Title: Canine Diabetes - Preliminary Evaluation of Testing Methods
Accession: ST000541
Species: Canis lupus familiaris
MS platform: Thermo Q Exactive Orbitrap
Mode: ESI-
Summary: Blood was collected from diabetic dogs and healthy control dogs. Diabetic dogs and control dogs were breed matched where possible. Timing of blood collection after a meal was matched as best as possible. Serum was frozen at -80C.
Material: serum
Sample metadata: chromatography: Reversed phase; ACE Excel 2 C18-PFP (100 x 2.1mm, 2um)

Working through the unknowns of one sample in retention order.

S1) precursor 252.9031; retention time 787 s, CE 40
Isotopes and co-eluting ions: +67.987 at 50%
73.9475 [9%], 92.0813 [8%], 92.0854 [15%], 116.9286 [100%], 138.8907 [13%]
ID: Likely inorganic or metal-containing ion. (p = 0.80)

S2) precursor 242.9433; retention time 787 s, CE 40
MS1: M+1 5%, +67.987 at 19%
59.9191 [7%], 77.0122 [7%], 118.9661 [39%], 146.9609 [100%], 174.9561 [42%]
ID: Likely inorganic or metal-containing ion. A better scan would help confirm this. (p = 0.78)

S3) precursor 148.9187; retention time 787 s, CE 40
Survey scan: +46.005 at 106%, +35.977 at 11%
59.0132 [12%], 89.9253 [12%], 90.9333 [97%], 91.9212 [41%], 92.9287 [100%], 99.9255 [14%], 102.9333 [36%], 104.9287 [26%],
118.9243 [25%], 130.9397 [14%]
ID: Likely inorganic or metal-containing ion. (p = 0.80)

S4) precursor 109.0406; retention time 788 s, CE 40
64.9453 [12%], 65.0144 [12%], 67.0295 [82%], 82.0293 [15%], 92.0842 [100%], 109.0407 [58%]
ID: C5H5N2O-; most likely C5H6N2O as [M-H]-. No structure assigned.

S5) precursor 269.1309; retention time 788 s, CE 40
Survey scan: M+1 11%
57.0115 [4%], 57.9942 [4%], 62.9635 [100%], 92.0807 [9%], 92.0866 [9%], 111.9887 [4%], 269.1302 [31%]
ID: Ion formula probably C14H22O3P-. (p = 0.52)

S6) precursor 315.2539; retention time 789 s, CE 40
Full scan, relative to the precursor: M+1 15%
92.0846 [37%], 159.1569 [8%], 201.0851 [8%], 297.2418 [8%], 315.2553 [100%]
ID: C18H35O4-; most likely C18H36O4 as [M-H]-. No structure assigned.

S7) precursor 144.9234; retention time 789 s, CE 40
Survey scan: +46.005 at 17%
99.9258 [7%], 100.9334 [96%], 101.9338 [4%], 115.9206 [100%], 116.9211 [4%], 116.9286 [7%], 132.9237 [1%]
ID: Likely inorganic or metal-containing ion. (p = 0.80)

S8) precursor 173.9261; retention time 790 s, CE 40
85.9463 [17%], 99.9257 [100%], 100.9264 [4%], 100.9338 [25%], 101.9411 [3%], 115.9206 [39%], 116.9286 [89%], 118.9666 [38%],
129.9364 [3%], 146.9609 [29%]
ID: Likely inorganic or metal-containing ion. (p = 0.80)

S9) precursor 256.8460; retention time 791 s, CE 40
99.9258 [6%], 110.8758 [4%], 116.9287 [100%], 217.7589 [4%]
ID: Likely inorganic or metal-containing ion. (p = 0.65)

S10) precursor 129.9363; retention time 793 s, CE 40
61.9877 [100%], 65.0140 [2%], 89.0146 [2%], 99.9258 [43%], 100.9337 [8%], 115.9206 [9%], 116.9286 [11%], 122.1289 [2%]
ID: Likely inorganic or metal-containing ion. (p = 0.80)

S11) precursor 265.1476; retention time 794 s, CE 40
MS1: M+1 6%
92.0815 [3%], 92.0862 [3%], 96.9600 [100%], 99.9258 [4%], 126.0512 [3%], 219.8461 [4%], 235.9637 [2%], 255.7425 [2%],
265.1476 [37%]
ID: C12H25O4S-; most likely C12H26O4S as [M-H]-. No structure assigned. (p = 0.74).
Peaks: m/z 96.9600 HO4S-; m/z 265.1476 C12H25O4S- precursor
Possible structures for C12H26O4S [M-H]- (probability): Dodecyl sulfate, CCCCCCCCCCCCOS(=O)(=O)O, p=0.15; other, p=0.85

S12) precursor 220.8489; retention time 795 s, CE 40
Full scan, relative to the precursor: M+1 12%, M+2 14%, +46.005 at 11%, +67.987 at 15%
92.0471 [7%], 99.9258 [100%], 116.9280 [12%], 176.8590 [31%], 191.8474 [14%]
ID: Likely inorganic or metal-containing ion. (p = 0.80)

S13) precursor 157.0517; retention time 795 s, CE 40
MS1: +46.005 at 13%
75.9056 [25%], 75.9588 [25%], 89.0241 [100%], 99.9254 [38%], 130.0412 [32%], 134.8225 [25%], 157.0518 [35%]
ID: Mass differences fit HCN to 130.0412. No formula scored well. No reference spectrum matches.

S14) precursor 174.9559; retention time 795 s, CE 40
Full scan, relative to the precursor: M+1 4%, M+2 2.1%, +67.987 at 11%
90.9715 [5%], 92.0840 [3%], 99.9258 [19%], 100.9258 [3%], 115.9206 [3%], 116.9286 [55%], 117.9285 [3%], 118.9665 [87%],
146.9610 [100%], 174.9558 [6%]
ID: Likely calcium adduct ion: CaC3H3O6-. (p = 0.89)

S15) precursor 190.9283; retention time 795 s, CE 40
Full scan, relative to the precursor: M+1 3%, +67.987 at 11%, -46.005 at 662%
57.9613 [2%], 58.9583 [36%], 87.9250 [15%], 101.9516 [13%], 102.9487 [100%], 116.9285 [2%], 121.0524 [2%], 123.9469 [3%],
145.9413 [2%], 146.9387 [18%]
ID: Likely inorganic or metal-containing ion. (p = 0.80)

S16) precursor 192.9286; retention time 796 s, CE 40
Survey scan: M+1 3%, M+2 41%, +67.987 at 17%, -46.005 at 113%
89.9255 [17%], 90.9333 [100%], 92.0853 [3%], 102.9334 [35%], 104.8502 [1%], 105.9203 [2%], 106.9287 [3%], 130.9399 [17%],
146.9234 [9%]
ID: Likely inorganic or metal-containing ion. (p = 0.80)

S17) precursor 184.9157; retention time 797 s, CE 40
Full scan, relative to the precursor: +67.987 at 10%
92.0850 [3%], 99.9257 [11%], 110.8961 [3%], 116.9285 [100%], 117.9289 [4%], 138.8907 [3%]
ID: Likely inorganic or metal-containing ion. (p = 0.80)

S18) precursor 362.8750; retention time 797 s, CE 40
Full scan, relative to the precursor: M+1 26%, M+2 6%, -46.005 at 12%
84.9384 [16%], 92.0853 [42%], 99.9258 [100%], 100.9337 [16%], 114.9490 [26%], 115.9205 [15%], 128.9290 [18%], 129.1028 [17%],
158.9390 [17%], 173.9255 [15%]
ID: Likely inorganic or metal-containing ion. (p = 0.80)

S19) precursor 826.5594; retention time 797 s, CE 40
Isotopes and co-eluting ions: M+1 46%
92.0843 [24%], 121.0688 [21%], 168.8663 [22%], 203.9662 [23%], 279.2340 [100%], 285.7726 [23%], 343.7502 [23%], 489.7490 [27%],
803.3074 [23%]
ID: Tentatively the lipid PC 36:4 (C44H80NO8P, [M+HCOO]-). Much of the strong signal is not assigned to this ion.

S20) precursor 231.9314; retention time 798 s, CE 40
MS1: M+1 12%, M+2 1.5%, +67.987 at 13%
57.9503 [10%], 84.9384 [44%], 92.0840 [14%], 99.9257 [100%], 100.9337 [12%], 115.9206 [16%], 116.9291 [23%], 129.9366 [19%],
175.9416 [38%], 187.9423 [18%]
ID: Likely inorganic or metal-containing ion. (p = 0.80)

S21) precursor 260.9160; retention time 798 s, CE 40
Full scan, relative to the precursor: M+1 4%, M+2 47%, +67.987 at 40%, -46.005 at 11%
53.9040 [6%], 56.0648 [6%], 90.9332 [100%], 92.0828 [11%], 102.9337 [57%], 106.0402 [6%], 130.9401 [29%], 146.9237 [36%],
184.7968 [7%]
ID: Likely inorganic or metal-containing ion. (p = 0.80)

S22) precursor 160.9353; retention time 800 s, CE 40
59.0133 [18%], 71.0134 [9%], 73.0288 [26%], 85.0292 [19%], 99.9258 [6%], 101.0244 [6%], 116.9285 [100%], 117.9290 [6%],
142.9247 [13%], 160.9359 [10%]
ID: Likely inorganic or metal-containing ion. (p = 0.80) The spectrum may be mixed.

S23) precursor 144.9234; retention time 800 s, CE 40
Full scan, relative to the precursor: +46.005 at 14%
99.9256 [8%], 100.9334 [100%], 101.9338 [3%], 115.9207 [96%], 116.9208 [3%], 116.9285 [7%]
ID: Likely inorganic or metal-containing ion. (p = 0.80)

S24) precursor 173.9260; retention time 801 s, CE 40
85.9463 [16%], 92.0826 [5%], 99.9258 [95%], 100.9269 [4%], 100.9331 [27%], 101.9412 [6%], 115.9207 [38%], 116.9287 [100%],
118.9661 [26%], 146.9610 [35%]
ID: Likely inorganic or metal-containing ion. (p = 0.80)

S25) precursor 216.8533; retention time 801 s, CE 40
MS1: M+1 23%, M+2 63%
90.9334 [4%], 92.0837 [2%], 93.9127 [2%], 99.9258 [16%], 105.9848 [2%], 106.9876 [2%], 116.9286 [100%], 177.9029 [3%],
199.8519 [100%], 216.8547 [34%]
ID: Likely inorganic or metal-containing ion. (p = 0.80)

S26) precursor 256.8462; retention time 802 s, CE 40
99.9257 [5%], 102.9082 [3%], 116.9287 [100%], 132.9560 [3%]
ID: Likely inorganic or metal-containing ion. (p = 0.65)

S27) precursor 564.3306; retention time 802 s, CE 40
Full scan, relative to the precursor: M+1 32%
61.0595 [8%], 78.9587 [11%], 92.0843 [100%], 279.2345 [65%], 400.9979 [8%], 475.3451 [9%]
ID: Ion formula probably C27H51NO9P-. Much of the strong signal is not assigned to this ion.

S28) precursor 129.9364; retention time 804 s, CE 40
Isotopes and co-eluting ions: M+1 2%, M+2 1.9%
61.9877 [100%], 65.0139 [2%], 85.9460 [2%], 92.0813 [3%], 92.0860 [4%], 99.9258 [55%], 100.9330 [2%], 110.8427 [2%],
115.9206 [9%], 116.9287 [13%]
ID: Likely inorganic or metal-containing ion. (p = 0.80)

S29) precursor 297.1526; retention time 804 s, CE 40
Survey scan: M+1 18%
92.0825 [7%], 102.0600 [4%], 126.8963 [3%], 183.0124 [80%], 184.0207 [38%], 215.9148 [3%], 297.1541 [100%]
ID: Ion formula probably C16H25O3S-. (p = 0.63).
Peaks: m/z 183.0124 C8H7O3S-; m/z 184.0207 C8H8O3S-•; m/z 297.1541 C16H25O3S- precursor
Possible structures for C16H26O3S [M-H]- (probability): 4-decan-3-ylbenzenesulfonic acid, CCCCCCCC(CC)c1ccc(S(=O)(=O)O)cc1, p=0.14; 4-decylbenzenesulfonic acid, CCCCCCCCCCc1ccc(S(=O)(=O)O)cc1, p=0.04; 4-(7-methylnonan-3-yl)benzenesulfonic acid, CCC(C)CCCC(CC)c1ccc(S(=O)(=O)O)cc1, p=0.04; other, p=0.78

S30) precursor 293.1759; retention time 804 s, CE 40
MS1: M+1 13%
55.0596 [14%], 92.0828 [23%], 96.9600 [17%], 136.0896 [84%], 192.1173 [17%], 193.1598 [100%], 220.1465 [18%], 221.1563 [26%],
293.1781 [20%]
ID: [M-H]- of C17H26O4; best candidate, uncertain: CC(C)(C)C1=CC(O)(CCC(=O)O)C=C(C(C)(C)C)C1=O. (p = 0.61).
Peaks: m/z 136.0896 C9H12O-•; m/z 193.1598 C13H21O-; m/z 220.1465 C14H20O2-•; m/z 293.1781 C17H25O4- precursor
Possible structures for C17H26O4 [M-H]- (probability): CC(C)(C)C1=CC(O)(CCC(=O)O)C=C(C(C)(C)C)C1=O, p=0.61; 2-(3,5-ditert-butyl-4-hydroxyphenoxy)propanoic acid, CC(Oc1cc(C(C)(C)C)c(O)c(C(C)(C)C)c1)C(=O)O, p=0.07; other, p=0.32

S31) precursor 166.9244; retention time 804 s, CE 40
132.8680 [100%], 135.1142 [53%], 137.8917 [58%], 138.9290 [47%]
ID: Likely inorganic or metal-containing ion. (p = 0.65)

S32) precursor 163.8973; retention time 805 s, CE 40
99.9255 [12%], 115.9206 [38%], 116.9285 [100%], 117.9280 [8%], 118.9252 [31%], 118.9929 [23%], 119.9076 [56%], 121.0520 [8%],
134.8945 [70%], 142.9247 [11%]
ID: Likely inorganic or metal-containing ion. (p = 0.80)

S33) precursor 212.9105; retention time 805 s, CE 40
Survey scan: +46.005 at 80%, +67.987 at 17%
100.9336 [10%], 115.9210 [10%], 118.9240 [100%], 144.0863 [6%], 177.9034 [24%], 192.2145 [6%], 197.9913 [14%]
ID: Likely inorganic or metal-containing ion. (p = 0.80)

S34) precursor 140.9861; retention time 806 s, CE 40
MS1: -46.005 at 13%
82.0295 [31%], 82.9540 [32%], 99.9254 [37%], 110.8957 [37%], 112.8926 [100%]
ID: Likely inorganic or metal-containing ion. (p = 0.65)
